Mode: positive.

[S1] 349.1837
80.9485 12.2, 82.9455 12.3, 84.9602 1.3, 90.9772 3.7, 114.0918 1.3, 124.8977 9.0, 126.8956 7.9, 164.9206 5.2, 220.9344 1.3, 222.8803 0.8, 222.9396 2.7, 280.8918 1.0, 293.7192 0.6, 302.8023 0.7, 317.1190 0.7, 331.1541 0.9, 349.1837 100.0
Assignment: Best ion formula, uncertain: C14H30NaO8+. This ion alone may not settle the call. Observed at 41 s.

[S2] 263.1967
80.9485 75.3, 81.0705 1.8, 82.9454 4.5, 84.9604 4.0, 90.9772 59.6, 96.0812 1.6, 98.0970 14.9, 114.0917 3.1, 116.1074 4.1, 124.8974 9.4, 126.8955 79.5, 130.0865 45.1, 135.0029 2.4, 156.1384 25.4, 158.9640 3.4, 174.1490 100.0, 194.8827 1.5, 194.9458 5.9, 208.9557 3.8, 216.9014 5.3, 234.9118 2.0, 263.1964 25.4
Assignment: Likely formula C12H26N2O4 ([M+H]+, ion C12H27N2O4+). Observed at 40 s.

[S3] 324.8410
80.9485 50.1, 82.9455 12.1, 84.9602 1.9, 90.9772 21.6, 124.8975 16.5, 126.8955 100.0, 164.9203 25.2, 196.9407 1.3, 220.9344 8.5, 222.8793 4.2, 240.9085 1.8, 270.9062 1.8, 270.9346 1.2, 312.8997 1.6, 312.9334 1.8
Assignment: Likely inorganic or metal-containing ion. Estimated probability 0.65. Observed at 42 s.

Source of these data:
Instrument: Q Exactive
Run details: run type: blank
Dataset: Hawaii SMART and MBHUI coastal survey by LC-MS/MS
